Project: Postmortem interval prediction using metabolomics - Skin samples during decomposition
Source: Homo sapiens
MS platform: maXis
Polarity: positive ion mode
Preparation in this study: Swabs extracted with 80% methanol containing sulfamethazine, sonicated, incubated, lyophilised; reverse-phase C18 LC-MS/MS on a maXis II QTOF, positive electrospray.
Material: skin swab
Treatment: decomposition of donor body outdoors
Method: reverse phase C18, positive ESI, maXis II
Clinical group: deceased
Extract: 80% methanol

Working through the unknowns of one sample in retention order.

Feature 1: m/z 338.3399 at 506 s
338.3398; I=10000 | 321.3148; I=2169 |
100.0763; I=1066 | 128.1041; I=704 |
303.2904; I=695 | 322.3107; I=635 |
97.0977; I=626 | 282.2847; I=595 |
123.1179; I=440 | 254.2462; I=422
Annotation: Tentative composition C22H44NO+.

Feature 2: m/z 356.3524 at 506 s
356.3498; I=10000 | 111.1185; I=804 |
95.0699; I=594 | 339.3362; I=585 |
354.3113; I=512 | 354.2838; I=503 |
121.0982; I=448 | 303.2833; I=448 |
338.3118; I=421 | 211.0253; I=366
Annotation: Tentative composition C22H46NO2+. A better scan would help confirm this.

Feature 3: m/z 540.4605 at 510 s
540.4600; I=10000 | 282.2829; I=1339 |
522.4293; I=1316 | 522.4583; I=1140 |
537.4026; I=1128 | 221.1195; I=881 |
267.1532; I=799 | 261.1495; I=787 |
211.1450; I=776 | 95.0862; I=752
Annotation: Tentative composition C32H62NO5+. Another ion of the same compound would help confirm this.

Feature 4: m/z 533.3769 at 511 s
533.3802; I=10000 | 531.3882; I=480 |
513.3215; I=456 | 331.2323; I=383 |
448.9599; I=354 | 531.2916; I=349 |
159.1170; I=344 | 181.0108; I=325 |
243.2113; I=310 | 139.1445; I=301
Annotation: Tentative composition C30H54NaO6+. Another ion of the same compound would help confirm this.

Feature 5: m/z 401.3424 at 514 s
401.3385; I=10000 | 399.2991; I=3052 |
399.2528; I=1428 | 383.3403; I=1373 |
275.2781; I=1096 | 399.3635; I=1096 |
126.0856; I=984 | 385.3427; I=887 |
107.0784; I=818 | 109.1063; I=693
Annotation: Tentative composition C27H45O2+. A better scan would help confirm this.

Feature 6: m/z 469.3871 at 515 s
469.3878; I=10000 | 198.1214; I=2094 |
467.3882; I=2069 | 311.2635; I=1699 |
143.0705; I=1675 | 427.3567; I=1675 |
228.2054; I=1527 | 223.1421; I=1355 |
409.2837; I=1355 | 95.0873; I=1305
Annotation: Tentative composition C26H54NaO5+. Another ion of the same compound would help confirm this.

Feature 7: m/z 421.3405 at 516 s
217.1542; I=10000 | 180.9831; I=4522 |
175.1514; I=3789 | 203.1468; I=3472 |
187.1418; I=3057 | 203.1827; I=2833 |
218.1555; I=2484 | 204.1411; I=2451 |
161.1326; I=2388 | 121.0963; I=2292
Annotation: No confident formula. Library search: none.

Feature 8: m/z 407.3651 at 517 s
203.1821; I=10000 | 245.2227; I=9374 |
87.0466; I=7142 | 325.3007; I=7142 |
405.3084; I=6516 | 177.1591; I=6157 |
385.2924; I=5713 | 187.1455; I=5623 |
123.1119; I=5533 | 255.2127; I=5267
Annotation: No confident formula. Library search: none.

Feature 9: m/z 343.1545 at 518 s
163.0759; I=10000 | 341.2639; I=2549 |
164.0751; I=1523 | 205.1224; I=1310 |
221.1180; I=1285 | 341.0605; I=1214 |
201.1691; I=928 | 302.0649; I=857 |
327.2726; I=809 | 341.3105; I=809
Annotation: Likely Di(propylene glycol) dibenzoate, CC(COCC(C)OC(=O)c1ccccc1)OC(=O)c1ccccc1 (C20H22O5, [M+H]+).
Peak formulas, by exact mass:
  163.0759 = C10H11O2+ from *CC(C)OC(=O)c1ccccc1
  205.1224 = C13H17O2+ loss of C7H6O3
  221.1180 = C13H17O3+ from *C(C)COCC(C)OC(=O)c1ccccc1
Ranked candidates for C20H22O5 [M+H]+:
  0.81 Di(propylene glycol) dibenzoate, CC(COCC(C)OC(=O)c1ccccc1)OC(=O)c1ccccc1
  0.04 2-(2-benzoyloxypropoxy)propyl benzoate, CC(COC(=O)c1ccccc1)OCC(C)OC(=O)c1ccccc1
  0.15 something else

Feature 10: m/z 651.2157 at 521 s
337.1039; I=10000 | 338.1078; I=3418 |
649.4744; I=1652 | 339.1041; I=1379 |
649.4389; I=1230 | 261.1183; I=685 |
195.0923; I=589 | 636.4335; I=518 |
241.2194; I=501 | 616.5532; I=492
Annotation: The ion is C36H36NaO10+. A better scan would help confirm this.

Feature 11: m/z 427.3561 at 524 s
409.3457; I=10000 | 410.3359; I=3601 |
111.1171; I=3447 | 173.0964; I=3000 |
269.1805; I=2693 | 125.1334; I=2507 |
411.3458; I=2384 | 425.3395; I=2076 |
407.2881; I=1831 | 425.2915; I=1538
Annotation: Precursor loses H2O to 409.3457. Low-mass fragments fit 125.1334 C9H17+, 111.1171 C8H15+. No confident formula. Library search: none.

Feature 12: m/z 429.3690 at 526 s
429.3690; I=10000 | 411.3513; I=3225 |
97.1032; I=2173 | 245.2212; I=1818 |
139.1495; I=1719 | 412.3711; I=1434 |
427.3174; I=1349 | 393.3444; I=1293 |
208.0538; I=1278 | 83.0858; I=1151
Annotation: Tentative composition C29H49O2+. A better scan would help confirm this.

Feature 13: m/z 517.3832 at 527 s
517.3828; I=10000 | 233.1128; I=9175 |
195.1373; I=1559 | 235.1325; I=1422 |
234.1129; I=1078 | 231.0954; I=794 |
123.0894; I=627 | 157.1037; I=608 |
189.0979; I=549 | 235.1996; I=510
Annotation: C30H54NaO5+; most likely C30H54O5 as [M+Na]+. No structure assigned. A better scan would help confirm this.
Peak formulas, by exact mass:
  233.1128 = C12H18NaO3+
  517.3828 = precursor

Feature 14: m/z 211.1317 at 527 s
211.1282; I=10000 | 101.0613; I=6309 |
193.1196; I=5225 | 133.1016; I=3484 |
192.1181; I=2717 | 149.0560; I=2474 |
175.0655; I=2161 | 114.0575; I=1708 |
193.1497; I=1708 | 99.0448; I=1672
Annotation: Low-mass fragments fit 133.1016 C10H13+, 101.0613 C5H9O2+. No confident formula. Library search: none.

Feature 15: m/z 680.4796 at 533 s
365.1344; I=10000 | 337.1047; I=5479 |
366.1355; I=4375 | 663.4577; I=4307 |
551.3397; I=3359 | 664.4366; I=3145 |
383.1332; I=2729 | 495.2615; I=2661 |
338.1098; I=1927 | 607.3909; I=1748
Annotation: Tentative composition C42H67NO4P+. A better scan would help confirm this.

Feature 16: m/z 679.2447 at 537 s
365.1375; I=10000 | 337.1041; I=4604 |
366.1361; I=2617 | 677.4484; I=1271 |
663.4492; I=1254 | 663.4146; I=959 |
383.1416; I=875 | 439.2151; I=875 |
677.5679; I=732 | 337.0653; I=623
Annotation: Tentative composition C35H35N8O5S+.
Ranked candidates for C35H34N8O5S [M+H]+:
  0.32 [C-]#[N+]C(=Cc1cc2c(s1)-c1ccc(N(C)CCOC(=O)NCc3ccc(COc4nc(N)nc5nc[nH]c45)cc3)cc1C2(C)C)C(=O)OC
  0.13 COC(=O)C(C#N)=Cc1cc2c(s1)-c1ccc(N(C)CCOC(=O)NCc3ccc(COc4nc(N)nc5nc[nH]c45)cc3)cc1C2(C)C
  0.55 something else

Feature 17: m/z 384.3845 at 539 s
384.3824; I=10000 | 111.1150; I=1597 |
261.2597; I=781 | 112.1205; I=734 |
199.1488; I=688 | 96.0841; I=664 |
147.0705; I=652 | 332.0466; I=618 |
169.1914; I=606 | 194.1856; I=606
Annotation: The ion is C24H50NO2+. A better scan would help confirm this.

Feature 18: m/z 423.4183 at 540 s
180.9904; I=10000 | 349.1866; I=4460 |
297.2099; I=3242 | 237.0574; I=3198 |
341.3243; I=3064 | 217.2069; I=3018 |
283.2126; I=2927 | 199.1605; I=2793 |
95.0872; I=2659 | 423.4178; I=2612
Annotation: Low-mass fragments fit 95.0872 C7H11+. No confident formula. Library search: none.

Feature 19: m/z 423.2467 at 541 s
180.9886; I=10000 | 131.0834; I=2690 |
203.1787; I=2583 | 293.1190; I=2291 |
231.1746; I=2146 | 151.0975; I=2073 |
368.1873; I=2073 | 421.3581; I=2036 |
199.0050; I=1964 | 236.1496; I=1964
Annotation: Tentative composition C20H40O7P+. A better scan would help confirm this.

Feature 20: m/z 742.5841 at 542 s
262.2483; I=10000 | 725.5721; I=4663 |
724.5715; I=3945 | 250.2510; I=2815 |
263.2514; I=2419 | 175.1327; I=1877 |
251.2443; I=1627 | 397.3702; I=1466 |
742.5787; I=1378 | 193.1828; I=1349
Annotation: Tentative composition C42H80NO9+.

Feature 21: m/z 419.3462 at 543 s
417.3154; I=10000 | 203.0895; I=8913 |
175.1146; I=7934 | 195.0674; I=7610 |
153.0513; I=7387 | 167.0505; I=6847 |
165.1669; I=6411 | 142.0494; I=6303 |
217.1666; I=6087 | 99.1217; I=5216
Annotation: Tentative composition C27H47O3+. A better scan would help confirm this.

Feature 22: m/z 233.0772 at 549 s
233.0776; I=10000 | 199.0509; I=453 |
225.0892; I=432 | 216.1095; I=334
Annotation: The ion is C11H14NaO4+. Another ion of the same compound would help confirm this.

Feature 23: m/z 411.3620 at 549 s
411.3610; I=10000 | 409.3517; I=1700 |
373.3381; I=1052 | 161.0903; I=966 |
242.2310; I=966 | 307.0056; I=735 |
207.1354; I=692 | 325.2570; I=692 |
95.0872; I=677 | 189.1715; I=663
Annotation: Tentative composition C29H47O+. A better scan would help confirm this.

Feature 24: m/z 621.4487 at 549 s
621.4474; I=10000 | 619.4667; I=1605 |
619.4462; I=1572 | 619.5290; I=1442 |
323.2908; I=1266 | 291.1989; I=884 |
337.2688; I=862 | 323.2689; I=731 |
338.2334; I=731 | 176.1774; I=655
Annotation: Tentative composition C38H62NaO5+. Another ion of the same compound would help confirm this.

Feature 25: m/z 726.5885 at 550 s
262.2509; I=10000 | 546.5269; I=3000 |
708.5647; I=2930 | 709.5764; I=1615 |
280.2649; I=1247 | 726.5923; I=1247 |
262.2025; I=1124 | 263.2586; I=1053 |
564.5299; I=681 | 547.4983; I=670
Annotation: A weak lead: HexCer 36:2;O2, C42H79NO8, [M+H]+.
Peak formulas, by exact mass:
  262.2025 = C13H28NO4+
  262.2509 = C18H32N+
  280.2649 = C18H34NO+
  546.5269 = C36H68NO2+ loss of C6H12O6
  547.4983 = C32H67O6+ loss of C10H13NO2
  564.5299 = C36H70NO3+ loss of C6H10O5
  726.5923 = precursor

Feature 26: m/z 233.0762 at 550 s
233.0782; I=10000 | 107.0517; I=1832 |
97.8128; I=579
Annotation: The ion is C11H14NaO4+. Another ion of the same compound would help confirm this.

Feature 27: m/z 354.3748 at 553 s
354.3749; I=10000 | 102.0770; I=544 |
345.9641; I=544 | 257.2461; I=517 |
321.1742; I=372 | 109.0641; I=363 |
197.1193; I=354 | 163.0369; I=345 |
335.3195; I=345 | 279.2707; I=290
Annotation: Tentative composition C23H48NO+. A better scan would help confirm this.

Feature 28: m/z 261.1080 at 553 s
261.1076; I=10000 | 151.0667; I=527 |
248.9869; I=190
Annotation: The ion is C13H18NaO4+. Another ion of the same compound would help confirm this.

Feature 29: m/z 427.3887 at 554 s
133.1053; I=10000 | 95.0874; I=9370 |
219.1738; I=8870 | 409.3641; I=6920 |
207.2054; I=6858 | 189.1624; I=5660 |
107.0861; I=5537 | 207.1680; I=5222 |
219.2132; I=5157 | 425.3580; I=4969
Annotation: Tentative composition C30H51O+. A better scan would help confirm this. Some main peaks are unassigned, so the spectrum may be mixed.

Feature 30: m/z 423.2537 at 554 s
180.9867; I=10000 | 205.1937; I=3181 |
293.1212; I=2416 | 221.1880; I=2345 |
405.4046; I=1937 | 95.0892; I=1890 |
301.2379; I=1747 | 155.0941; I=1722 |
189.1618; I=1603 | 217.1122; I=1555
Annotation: Tentative composition C20H40O7P+. A better scan would help confirm this. Some main peaks are unassigned, so the spectrum may be mixed.

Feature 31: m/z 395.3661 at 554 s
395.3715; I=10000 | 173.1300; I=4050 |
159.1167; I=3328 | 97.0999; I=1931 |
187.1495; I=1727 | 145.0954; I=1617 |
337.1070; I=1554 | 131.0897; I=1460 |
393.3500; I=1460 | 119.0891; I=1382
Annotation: Tentative composition C29H47+. A better scan would help confirm this.

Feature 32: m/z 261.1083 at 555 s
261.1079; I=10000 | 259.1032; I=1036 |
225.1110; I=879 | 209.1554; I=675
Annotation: The ion is C13H18NaO4+. Another ion of the same compound would help confirm this.

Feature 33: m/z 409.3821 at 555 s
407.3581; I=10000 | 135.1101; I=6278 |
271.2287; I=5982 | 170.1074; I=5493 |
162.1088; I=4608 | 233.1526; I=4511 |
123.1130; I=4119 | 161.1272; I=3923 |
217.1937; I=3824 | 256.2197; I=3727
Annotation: Tentative composition C30H49+. Another ion of the same compound would help confirm this.

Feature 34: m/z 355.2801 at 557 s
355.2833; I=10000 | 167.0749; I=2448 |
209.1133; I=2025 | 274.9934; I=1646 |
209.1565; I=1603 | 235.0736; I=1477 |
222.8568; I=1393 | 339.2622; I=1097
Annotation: Tentative composition C21H39O4+. A better scan would help confirm this.
